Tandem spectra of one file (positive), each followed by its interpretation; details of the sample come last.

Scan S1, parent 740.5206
95.0870: 4
109.1016: 4
120.9649: 5
164.0080: 15 <C2H8NNaO4P+>
308.2965: 4 <C20H38NO+>
599.4974: 4
603.5368: 100
604.5401: 23
697.4801: 9 <C37H71NaO8P+ (loss of C2H5N)>
740.5223: 55 <C39H76NNaO8P+ precursor>
Tentatively the lipid PE 34:1 (C39H76NO8P, [M+Na]+). This ion alone may not settle the call. Retention time: 532 s.

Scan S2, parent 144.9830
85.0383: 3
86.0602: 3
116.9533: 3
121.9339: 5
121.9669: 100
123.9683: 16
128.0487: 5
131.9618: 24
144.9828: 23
Likely inorganic or metal-containing ion. Retention time: 535 s.

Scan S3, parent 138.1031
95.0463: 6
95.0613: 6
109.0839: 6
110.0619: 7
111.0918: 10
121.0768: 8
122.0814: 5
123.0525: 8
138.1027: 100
Ion C7H12N3+, likely [M+H]+ of C7H11N3; structure open. Retention time: 537 s.

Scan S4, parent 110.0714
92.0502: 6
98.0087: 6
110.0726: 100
Ion C5H8N3+, likely [M+H]+ of C5H7N3; structure open. Retention time: 540 s.

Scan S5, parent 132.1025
86.0957: 100 <C5H12N+ (loss of CH2O2)>
87.0987: 6
105.9539: 7
106.0158: 6
107.0127: 7
121.9659: 10
132.1030: 55 <C6H14NO2+ precursor>
[M+H]+ of C6H13NO2; a weak lead is Leucine, CC(C)CC(N)C(=O)O or something close to it. Likely class: Carboxylic acids and derivatives. A better scan would help confirm this. Retention time: 543 s.
Ranked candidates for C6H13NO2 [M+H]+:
- 0.67 Leucine, CC(C)CC(N)C(=O)O
- 0.04 Isoleucine, CCC(C)C(N)C(=O)O
- 0.29 none of these

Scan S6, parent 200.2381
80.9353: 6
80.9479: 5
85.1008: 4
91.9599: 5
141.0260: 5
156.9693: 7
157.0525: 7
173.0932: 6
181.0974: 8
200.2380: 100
Best ion formula, uncertain: C13H30N+. Retention time: 548 s.

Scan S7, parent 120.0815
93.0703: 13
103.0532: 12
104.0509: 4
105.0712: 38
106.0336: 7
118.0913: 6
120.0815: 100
Composition C8H10N+; not identified further. Retention time: 560 s.

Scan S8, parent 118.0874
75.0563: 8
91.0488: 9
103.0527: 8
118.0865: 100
Best ion formula, uncertain: C5H12NO2+. A better scan would help confirm this. Retention time: 562 s.

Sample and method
Species: Escherichia coli
MS platform: maXis 4G
Study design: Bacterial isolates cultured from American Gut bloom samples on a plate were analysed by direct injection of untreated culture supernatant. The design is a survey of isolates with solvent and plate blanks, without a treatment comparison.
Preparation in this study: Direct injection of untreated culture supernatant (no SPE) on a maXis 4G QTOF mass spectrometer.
Setting: American Gut bloom isolates
Material: culture supernatant
Extract: untreated, no SPE
Method: direct injection, maXis 4G
Data set: AMG Bloom Attack untreated supernatant
MassIVE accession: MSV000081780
